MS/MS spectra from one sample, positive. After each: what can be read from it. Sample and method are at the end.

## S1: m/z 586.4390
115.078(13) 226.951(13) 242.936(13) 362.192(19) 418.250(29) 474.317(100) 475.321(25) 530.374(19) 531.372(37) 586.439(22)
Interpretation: Tentative composition C38H56N3O2+. A better scan would help confirm this. Some main peaks are unassigned, so the spectrum may be mixed. Retention time: 703 s.

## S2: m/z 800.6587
125.131(16)[C9H17+] 257.114(14) 264.266(100)[C18H34N+] 265.269(26) 282.269(17) 427.142(18) 516.467(17) 602.586(46)[C40H76NO2+] 621.599(30)[C44H77O+] 782.639(17)
Interpretation: Likely the lipid HexCer 40:1;O3 (C46H89NO9, [M+H]+). Confidence 0.74. Retention time: 716 s.

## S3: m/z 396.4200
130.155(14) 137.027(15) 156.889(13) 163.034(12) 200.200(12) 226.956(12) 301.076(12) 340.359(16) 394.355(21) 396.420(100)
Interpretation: Tentative composition C26H54NO+. A better scan would help confirm this. Retention time: 725 s.

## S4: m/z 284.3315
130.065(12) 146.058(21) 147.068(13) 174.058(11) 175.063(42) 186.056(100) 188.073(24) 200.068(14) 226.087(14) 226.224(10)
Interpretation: Tentative composition C19H42N+. Some main peaks are unassigned, so the spectrum may be mixed. Retention time: 734 s.

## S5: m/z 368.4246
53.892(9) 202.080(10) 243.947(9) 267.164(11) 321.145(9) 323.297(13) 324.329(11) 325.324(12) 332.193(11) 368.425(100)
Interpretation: Tentative composition C25H54N+. A better scan would help confirm this. Retention time: 753 s.

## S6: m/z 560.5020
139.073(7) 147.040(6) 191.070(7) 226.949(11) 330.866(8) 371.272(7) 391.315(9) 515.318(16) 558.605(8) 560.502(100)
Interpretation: Ion formula C34H67NNaO3+; adduct and structure open. This ion alone may not settle the call. Retention time: 753 s.

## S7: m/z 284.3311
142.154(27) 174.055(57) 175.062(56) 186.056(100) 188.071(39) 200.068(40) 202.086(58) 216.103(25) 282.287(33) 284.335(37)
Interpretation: Tentative composition C19H42N+. Some main peaks are unassigned, so the spectrum may be mixed. Retention time: 760 s.

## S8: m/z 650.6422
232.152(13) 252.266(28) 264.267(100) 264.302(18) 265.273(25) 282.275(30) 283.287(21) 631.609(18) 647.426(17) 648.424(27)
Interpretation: C42H84NO3+; most likely C42H83NO3 as [M+H]+. No structure assigned. Some main peaks are unassigned, so the spectrum may be mixed. Retention time: 770 s.

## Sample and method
Source given for the study: Homo sapiens
Acquired on: maXis
Preparation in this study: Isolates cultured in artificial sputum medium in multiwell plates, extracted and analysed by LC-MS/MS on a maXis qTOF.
Medium: artificial sputum medium
Material: culture
Study: CF Strains ASM Media
MassIVE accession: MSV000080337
